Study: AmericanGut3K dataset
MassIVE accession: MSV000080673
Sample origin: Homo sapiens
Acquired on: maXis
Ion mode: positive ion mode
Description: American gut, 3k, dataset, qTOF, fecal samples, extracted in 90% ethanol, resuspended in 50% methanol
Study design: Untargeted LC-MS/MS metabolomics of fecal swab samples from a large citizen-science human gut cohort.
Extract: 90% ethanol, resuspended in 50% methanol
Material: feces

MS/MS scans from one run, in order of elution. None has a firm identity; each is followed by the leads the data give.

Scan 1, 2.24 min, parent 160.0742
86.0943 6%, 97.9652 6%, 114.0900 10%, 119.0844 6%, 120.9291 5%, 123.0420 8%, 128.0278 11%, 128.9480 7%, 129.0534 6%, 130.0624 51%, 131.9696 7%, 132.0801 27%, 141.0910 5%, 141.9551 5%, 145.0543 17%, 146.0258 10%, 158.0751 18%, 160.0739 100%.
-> Precursor loses CO to 132.0801, CH2O to 130.0624. Low-mass fragments fit 132.0801 C9H10N+. No formula scored well. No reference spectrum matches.

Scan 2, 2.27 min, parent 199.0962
83.0609 4%, 93.0710 9%, 95.0476 18%, 99.0429 7% C5H7O2+ (C5H8O2 lost), 105.0437 4%, 107.0838 6%, 111.0829 4%, 121.0515 8%, 129.0912 4%, 131.0002 3%, 135.0787 16%, 139.0759 7% C8H11O2+ (C2H4O2 lost), 139.0948 5%, 141.0391 5%, 147.0199 4%, 151.0377 10% C8H7O3+ (C2H8O lost), 152.0367 11%, 153.0875 11%, 153.1295 5%, 160.9752 5%, 161.0105 3%, 163.0716 4%, 163.1110 4%, 164.0815 4%, 173.0799 8% C8H13O4+ (C2H2 lost), 176.8457 5%, 180.1444 4%, 181.0846 100% C10H13O3+ (H2O lost), 182.0583 3%, 183.9284 5%, 188.0497 5%, 191.0615 4%, 192.0796 3%, 195.0910 6%.
-> Ion C10H15O4+, likely [M+H]+ of C10H14O4; structure open.

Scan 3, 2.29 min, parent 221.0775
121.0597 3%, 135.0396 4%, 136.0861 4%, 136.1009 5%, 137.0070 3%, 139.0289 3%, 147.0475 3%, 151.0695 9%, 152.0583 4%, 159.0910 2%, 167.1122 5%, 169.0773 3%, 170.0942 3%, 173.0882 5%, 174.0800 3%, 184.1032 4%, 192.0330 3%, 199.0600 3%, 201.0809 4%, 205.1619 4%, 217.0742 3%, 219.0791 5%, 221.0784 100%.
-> The ion is C10H14NaO4+. Another ion of the same compound would help confirm this.

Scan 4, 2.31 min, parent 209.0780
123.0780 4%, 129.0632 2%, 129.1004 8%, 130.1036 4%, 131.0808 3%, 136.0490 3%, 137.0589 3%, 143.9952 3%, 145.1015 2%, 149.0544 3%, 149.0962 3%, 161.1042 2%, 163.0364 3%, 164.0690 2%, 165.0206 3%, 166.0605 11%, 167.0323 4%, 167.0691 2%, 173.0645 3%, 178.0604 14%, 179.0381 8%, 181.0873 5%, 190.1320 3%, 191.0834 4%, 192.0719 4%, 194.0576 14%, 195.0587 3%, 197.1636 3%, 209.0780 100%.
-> Precursor loses C2H6O to 163.0364, C3H2O3 to 123.0780. Low-mass fragments fit 131.0808 C5H11N2O2+. No formula scored well. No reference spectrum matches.

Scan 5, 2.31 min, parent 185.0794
75.0430 2% C3H7O2+ (C6H6O2 lost), 86.0929 2%, 95.0827 2%, 97.0228 3%, 107.0829 2%, 109.0641 4% C7H9O+ (C2H4O3 lost), 110.0339 7%, 117.9738 2%, 123.0808 10% C8H11O+ (CH2O3 lost), 125.0549 9%, 125.0950 2%, 126.0266 2%, 128.9463 3%, 131.0816 2%, 135.0452 2%, 139.0413 5%, 149.0592 3% C9H9O2+ (2 H2O lost), 151.0717 2%, 151.1025 2%, 153.0541 42% C8H9O3+ (CH4O lost), 154.0596 26%, 155.0365 2%, 160.9605 2%, 167.1022 1%, 170.0561 3%, 173.0622 2%, 185.0799 100% C9H13O4+ precursor.
-> Tentatively 3,4,5-Trimethoxyphenol, COc1cc(O)cc(OC)c1OC (C9H12O4, [M+H]+). A better scan would help confirm this.
Possible structures for C9H12O4 [M+H]+ (probability): 3,4,5-Trimethoxyphenol, COc1cc(O)cc(OC)c1OC (52%); 2,4,5-trimethoxyphenol, COc1cc(OC)c(OC)cc1O (5%); 2,3,5-trimethoxyphenol, COc1cc(O)c(OC)c(OC)c1 (5%); not listed (38%)

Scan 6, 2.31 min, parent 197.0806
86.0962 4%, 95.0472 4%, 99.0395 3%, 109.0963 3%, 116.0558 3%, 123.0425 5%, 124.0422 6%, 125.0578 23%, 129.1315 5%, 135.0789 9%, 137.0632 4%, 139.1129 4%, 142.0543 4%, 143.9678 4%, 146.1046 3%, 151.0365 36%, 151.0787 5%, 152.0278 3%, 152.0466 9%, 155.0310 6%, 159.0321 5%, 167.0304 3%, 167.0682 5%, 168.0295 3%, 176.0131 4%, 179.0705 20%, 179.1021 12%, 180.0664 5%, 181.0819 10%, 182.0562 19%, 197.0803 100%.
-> Precursor loses H2O to 179.0705. No formula scored well. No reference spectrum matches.

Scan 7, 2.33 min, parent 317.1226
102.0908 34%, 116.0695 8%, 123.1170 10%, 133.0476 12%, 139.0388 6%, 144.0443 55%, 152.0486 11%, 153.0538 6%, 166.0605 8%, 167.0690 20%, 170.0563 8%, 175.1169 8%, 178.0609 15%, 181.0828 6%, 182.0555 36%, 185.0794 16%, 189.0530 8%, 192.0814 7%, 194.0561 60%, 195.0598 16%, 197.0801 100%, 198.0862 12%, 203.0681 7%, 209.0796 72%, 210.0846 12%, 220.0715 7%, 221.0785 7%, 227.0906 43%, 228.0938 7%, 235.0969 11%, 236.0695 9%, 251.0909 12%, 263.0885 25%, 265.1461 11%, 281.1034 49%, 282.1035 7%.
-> Precursor loses C5H8O4 to 185.0794. Low-mass fragments fit 123.1170 C9H15+, 116.0695 C5H10NO2+. No formula scored well. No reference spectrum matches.

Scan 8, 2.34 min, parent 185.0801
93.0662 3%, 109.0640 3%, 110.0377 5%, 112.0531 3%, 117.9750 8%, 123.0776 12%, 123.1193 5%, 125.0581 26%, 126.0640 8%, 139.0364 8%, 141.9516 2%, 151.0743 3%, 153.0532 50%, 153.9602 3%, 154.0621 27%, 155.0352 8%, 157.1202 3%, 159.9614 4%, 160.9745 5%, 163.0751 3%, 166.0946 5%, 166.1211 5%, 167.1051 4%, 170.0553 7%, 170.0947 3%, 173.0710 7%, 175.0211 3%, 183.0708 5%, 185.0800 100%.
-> The ion is C9H13O4+. A better scan would help confirm this.

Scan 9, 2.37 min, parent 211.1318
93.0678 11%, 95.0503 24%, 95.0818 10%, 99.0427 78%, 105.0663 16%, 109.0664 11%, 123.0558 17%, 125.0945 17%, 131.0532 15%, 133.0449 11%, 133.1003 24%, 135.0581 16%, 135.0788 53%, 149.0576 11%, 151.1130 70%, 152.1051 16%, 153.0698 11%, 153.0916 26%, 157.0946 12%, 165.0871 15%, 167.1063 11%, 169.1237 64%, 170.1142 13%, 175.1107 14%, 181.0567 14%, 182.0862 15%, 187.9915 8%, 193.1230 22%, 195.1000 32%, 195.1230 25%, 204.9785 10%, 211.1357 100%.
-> Precursor loses 2 H2O to 175.1107. Low-mass fragments fit 153.0916 C9H13O2+, 133.1003 C10H13+. No formula scored well. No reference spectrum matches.

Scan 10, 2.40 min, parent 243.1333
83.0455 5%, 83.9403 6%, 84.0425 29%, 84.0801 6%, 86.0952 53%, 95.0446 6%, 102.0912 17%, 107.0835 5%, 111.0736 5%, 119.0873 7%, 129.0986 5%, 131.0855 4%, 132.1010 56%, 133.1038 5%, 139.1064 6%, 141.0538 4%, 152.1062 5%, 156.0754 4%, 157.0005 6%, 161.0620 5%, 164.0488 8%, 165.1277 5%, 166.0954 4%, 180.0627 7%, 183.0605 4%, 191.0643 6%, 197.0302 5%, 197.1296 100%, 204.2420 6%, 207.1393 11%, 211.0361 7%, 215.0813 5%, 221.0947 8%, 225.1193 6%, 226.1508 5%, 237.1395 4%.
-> Ion C11H19N2O4+, likely [M+H]+ of C11H18N2O4; structure open.

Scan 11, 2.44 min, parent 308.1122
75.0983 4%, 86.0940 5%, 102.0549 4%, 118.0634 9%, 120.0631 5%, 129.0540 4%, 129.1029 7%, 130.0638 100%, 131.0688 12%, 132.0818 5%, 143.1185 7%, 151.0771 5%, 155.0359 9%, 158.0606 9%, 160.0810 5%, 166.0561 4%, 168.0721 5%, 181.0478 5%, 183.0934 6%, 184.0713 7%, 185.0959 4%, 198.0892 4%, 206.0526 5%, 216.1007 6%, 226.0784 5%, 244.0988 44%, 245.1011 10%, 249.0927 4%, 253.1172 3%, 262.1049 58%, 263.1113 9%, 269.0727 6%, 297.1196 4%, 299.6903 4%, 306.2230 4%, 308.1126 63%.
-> The ion is C15H18NO6+. A better scan would help confirm this.

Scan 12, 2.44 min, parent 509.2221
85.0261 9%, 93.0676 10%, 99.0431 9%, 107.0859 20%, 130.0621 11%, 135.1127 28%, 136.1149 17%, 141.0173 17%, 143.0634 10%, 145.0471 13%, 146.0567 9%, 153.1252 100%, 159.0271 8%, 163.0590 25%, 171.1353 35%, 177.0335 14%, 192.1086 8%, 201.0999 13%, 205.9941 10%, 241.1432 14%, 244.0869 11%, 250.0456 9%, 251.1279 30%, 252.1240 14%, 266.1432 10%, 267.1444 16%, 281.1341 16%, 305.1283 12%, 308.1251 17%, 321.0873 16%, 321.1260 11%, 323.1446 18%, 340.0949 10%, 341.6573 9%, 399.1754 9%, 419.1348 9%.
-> Low-mass fragments fit 107.0859 C8H11+. No formula scored well. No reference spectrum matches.

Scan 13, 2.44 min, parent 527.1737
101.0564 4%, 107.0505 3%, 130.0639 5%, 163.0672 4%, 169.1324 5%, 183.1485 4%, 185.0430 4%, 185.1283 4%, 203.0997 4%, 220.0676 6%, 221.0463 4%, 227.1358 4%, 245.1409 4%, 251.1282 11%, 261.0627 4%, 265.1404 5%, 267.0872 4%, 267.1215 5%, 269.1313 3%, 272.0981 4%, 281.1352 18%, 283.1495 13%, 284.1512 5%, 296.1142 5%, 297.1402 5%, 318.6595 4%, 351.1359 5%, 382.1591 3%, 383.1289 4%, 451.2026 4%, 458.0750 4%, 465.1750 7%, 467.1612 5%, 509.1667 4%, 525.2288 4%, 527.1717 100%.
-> No formula scored well. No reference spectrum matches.

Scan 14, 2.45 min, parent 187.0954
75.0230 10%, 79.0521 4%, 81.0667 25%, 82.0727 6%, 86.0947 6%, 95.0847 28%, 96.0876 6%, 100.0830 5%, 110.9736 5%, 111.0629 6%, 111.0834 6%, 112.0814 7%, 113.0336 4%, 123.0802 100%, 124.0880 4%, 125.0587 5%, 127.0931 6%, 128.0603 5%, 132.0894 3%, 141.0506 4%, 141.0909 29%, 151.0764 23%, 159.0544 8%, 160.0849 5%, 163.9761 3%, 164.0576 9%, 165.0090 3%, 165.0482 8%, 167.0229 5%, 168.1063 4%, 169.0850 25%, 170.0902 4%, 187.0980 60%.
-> Precursor loses H2O to 169.0850, CH2O2 to 141.0909, CH2O2 + H2O to 123.0802. Tentative formulas, best first: C9H15O4+ (40% of fragment height). The first would be C9H14O4 as [M+H]+. If C9H15O4+: fragment formulas: 169.0850 C9H13O3+, 141.0909 C8H13O2+, 125.0587 C7H9O2+, 123.0802 C8H11O+, 95.0847 C7H11+. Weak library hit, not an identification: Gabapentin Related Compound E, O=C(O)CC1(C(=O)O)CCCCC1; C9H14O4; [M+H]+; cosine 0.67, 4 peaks.

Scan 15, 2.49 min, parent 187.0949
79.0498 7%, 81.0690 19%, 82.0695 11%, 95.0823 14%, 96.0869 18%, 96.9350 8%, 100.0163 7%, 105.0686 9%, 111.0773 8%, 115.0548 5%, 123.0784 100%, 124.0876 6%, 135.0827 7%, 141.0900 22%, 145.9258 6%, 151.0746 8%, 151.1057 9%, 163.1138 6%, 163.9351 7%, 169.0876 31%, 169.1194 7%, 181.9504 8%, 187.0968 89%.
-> Precursor loses CH2O2 to 141.0900, CH2O2 + H2O to 123.0784. Low-mass fragments fit 81.0690 C6H9+. No formula scored well. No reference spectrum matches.

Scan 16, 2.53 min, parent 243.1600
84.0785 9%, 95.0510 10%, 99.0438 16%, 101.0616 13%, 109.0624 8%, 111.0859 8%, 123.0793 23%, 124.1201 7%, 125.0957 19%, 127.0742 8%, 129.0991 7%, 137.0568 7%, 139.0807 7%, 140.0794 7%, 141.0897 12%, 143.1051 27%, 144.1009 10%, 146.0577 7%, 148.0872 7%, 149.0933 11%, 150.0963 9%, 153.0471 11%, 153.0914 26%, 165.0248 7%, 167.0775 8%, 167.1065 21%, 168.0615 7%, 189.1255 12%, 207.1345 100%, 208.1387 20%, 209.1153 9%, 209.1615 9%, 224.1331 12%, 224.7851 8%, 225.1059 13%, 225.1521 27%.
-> Tentative composition C13H23O4+. Some main peaks are unassigned, so the spectrum may be mixed.
